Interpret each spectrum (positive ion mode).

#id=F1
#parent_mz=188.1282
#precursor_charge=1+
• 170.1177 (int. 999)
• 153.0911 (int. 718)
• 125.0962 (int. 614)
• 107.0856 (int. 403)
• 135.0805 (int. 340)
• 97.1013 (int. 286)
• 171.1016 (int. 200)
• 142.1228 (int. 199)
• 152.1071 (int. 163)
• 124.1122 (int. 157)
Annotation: [M+H]+ of C9H17NO3; best candidate, uncertain: 9-amino-9-oxononanoic acid, NC(=O)CCCCCCCC(=O)O. Class: Fatty Acyls. RT = 4.1 min.
Chance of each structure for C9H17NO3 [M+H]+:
  53% 9-amino-9-oxononanoic acid, NC(=O)CCCCCCCC(=O)O
  7% 8-amino-7-oxononanoic acid, CC(N)C(=O)CCCCCC(=O)O
  5% 8-amino-2-methyl-8-oxooctanoic acid, CC(CCCCCC(N)=O)C(=O)O
  35% not listed
Peaks:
  171.1016 = C9H15O3+
  170.1177 = C9H16NO2+
  153.0911 = C9H13O2+
  152.1071 = C9H14NO+
  142.1228 = C8H16NO+
  135.0805 = C9H11O+
  125.0962 = C8H13O+
  124.1122 = C8H14N+
  107.0856 = C8H11+
  97.1013 = C7H13+

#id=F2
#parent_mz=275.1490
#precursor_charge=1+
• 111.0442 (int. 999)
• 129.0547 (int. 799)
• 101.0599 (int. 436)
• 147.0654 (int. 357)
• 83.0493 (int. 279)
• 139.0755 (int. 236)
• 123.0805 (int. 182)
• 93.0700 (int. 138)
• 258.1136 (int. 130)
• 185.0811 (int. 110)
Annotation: Candidate ion formulas, none certain: C13H23O6+ 0.83. Top candidate: [M+H]+ of C13H22O6. Assuming C13H23O6+: peaks explained: 185.0811 C9H13O4+, 139.0755 C8H11O2+, 123.0805 C8H11O+, 111.0442 C6H7O2+, 101.0599 C5H9O2+, 93.0700 C7H9+, 83.0493 C5H7O+. RT = 4.2 min

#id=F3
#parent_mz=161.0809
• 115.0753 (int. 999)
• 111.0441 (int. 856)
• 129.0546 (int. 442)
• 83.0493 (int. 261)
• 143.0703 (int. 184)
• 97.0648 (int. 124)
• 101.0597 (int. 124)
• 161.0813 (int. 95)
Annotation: [M+H]+ of C7H12O4; a weak lead is Methyl hexanedioate, COC(=O)CCCCC(=O)O or something close to it. RT = 4.1 min.
Chance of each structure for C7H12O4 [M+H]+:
  28% Methyl hexanedioate, COC(=O)CCCCC(=O)O
  7% pimelic acid, O=C(O)CCCCCC(=O)O
  65% not listed
Peaks:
  161.0813 = C7H13O4+ precursor
  143.0703 = C7H11O3+
  115.0753 = C6H11O2+
  111.0441 = C6H7O2+
  101.0597 = C5H9O2+
  97.0648 = C6H9O+
  83.0493 = C5H7O+

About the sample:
Source given for the study: environmental samples
Acquired on: Q Exactive
Study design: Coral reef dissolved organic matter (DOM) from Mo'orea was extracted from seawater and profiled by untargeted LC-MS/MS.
Material: seawater DOM (PPL extract)
Setting: coral reef, Mo'orea
Method: Q Exactive LC-MS/MS, PPL extract
Title: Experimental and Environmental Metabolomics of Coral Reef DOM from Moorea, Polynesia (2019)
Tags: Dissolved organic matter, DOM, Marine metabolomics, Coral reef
